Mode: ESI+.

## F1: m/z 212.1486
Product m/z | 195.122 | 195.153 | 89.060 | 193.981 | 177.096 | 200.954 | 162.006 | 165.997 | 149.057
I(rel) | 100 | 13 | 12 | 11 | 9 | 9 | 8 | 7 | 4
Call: Tentative composition C8H22NO5+. Observed at 0.9 min.
Peak formulas, by exact mass: 195.122 = C8H19O5+ loss of NH3 | 89.060 = C4H9O2+

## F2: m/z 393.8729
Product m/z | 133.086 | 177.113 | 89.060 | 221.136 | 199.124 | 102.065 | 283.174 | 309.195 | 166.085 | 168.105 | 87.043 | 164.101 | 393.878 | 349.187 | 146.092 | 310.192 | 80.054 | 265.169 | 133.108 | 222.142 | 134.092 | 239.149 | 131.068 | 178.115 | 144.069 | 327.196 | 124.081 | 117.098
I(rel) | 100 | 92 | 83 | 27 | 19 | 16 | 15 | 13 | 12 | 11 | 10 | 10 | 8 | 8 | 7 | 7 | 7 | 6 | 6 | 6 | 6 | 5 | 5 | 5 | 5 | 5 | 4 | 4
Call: Small ions: 89.060 C4H9O2+, 87.043 C4H7O2+. Observed at 3.6 min.

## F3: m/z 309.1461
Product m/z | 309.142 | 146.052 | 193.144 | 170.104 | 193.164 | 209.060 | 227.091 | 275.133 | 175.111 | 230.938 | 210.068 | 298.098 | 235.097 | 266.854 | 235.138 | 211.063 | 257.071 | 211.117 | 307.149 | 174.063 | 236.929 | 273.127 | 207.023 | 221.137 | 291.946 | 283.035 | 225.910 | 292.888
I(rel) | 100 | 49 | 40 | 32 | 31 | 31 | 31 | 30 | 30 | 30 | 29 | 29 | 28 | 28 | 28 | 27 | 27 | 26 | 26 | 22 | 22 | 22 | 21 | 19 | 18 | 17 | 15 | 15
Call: Tentative composition C15H21N2O5+. A better scan would help confirm this. Observed at 3.0 min.

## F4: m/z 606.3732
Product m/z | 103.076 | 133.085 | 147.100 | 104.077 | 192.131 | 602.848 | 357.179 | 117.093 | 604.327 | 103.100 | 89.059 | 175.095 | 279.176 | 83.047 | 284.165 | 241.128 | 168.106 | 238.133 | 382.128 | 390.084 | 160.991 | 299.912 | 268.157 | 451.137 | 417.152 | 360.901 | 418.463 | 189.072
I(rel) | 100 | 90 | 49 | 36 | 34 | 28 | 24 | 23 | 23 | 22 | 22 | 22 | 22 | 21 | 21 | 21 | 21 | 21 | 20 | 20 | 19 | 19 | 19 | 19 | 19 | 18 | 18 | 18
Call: Small ions: 117.093 C6H13O2+, 89.059 C4H9O2+. Observed at 4.4 min.

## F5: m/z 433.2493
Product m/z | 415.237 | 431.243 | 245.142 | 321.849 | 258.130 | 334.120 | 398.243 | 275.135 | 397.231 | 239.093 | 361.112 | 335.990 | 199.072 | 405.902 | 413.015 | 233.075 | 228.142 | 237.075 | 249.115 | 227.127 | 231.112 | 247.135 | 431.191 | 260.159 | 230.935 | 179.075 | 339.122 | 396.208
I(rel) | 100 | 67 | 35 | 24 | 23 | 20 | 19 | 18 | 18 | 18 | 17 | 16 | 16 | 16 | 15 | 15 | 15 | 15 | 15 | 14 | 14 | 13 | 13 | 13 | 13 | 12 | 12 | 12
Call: Mass differences fit H2O to 415.237, 2 H2O to 397.231. Observed at 4.4 min.

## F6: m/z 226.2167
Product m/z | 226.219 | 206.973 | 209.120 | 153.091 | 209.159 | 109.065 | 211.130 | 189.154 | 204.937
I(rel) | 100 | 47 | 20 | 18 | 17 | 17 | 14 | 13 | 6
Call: Tentative composition C14H28NO+. Another ion of the same compound would help confirm this. Observed at 4.6 min.

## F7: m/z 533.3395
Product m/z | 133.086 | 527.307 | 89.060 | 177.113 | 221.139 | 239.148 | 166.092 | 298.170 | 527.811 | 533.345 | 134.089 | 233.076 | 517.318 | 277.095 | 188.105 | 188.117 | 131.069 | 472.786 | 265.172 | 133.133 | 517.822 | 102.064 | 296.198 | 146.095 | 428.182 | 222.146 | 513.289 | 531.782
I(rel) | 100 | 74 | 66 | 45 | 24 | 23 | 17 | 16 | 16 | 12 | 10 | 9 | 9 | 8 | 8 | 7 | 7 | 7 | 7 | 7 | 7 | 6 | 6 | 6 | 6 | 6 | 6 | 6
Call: Small ions: 133.133 C6H17N2O+, 89.060 C4H9O2+. Observed at 3.5 min.

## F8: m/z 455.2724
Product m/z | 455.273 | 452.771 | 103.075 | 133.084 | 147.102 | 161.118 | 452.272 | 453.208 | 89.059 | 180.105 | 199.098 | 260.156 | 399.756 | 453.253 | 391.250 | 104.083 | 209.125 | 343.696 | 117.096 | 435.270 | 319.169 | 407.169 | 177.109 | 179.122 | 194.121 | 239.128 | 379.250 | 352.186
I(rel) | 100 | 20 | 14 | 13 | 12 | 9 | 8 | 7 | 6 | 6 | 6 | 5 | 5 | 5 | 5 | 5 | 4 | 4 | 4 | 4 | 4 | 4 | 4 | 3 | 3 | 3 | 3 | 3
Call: Small ions: 104.083 C3H10N3O+, 89.059 C4H9O2+. Observed at 4.6 min.

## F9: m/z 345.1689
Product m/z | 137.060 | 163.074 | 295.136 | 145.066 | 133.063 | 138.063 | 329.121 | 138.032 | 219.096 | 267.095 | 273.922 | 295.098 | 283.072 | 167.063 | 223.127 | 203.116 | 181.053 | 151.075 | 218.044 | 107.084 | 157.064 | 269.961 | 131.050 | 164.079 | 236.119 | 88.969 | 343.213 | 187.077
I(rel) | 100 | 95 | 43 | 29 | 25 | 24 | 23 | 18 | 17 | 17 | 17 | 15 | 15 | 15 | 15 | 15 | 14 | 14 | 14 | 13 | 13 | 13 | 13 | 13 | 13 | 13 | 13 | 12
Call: The ion is C20H25O5+. Observed at 3.0 min.

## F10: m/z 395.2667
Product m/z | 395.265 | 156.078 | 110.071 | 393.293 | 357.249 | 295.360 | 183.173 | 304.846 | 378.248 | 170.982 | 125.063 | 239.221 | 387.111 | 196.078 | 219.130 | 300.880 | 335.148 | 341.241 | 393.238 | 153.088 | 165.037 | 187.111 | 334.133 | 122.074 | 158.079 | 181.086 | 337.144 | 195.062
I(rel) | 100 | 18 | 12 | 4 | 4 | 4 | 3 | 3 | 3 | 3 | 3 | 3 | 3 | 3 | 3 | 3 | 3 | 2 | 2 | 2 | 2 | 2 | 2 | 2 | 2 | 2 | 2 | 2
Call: Ion C20H35N4O4+, likely [M+H]+ of C20H34N4O4; structure open. A better scan would help confirm this. Observed at 4.4 min.
Candidates for C20H34N4O4 [M+H]+, with the chance of each: CCCCCCCCCCCC(=O)NCC(=O)NC(Cc1cnc[nH]1)C(=O)O 0.28 | none of these 0.72
Peak formulas, by exact mass: 395.265 = C20H35N4O4+ (precursor) | 357.249 = C17H33N4O4+ loss of C3H2 | 341.241 = C18H33N2O4+ loss of C2H2N2 | 239.221 = C13H27N4+ | 196.078 = C13H10NO+ | 187.111 = C13H15O+ | 181.086 = C10H13O3+ | 153.088 = C4H13N2O4+ | 110.071 = C5H8N3+

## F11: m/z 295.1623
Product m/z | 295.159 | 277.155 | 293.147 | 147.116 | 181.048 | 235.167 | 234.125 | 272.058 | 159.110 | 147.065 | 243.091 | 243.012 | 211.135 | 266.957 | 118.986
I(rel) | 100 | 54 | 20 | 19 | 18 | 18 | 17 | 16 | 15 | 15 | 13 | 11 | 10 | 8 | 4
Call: Ranked ion formulas (unconfirmed): C15H23N2O4+ (score 0.46, explains 64%). Observed at 3.4 min.

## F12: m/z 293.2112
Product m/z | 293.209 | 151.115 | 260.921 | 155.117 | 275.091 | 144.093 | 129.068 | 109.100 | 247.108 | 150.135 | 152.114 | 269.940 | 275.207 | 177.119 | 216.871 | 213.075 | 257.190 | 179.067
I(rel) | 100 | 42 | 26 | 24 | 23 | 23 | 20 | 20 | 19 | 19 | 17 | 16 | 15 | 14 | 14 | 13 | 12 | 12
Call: Tentative composition C18H29O3+. Another ion of the same compound would help confirm this. Much of the strong signal is not assigned to this ion. Observed at 5.6 min.

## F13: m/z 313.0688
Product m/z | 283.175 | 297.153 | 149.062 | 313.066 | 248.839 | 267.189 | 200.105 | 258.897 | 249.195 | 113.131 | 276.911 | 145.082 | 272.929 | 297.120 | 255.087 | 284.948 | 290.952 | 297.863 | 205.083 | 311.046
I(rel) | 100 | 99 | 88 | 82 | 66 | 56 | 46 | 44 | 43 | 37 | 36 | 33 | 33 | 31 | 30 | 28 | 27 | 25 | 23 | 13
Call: The ion is C15H14NaO6+. Another ion of the same compound would help confirm this. Much of the strong signal is not assigned to this ion. Observed at 2.1 min.

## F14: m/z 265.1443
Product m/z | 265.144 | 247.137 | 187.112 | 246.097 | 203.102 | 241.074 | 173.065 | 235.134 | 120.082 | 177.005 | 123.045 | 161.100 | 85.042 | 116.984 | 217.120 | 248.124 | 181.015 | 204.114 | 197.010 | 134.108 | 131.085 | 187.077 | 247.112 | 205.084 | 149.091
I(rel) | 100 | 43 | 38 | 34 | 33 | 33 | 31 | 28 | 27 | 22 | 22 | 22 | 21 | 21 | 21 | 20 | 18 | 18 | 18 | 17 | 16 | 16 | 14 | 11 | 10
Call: Mass differences fit CH2O to 235.134. Observed at 2.1 min.

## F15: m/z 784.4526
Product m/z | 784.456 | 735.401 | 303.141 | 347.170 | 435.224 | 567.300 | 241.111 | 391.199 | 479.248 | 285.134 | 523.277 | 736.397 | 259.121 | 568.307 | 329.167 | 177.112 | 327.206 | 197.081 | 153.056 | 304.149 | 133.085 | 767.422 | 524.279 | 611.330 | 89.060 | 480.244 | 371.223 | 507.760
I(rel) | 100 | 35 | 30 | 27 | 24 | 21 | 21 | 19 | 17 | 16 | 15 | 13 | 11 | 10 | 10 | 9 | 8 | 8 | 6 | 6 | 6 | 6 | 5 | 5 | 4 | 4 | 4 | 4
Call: Mass differences fit NH3 to 767.422. Small ions: 89.060 C4H9O2+. Observed at 2.9 min.

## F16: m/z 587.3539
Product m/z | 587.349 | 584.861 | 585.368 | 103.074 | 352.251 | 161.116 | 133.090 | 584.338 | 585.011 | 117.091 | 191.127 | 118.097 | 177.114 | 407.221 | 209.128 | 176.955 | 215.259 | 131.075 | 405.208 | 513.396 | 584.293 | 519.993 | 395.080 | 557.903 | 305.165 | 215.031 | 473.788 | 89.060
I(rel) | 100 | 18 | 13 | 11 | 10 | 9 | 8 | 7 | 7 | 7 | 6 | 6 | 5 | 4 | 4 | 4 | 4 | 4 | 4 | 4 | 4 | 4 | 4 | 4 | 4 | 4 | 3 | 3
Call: Small ions: 118.097 C4H12N3O+, 89.060 C4H9O2+. Observed at 4.7 min.

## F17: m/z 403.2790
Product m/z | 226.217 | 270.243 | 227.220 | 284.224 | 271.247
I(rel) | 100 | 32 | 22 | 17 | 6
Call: Tentative composition C20H39N2O6+. Likely class: Carboxylic acids and derivatives. Observed at 4.5 min.
Candidates for C20H38N2O6 [M+H]+, with the chance of each: CCCCCCCCCCCC(=O)N(CCO)CCN(CC(=O)O)CC(=O)O 0.28 | CCCCCCCCCCCC(=O)NCCN(CCOCC(=O)O)CC(=O)O 0.10 | none of these 0.62
Peak formulas, by exact mass: 284.224 = C16H30NO3+ | 270.243 = C16H32NO2+ | 226.217 = C14H28NO+

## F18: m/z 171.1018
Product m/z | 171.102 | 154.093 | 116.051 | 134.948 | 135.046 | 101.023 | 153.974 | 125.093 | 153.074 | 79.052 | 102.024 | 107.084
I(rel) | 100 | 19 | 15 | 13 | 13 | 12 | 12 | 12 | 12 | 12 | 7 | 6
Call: The ion is C9H15O3+. A better scan would help confirm this. Observed at 4.1 min.

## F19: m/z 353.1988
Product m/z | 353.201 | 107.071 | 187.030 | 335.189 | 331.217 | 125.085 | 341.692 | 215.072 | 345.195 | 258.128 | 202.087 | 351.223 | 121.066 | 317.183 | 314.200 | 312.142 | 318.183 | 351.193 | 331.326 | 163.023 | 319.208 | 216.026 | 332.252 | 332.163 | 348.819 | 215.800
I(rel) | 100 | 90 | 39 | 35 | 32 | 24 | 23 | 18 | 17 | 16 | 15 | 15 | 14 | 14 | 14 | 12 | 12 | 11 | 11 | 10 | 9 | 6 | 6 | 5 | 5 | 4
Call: Mass differences fit H2O to 335.189. Ranked ion formulas (unconfirmed): C20H25N4O2+ (score 0.13, explains 52%). Observed at 5.9 min.

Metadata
Organism or sample type: Homo sapiens
MS platform: maXis
Preparation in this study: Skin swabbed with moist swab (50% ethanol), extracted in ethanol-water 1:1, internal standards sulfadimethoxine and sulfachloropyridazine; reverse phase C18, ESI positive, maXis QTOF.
Sample: clinical group: healthy; extract: ethanol-water 1:1; method: C18 reverse phase, ESI positive, maXis; material: facial skin swab
Project: Shiseido skin samples
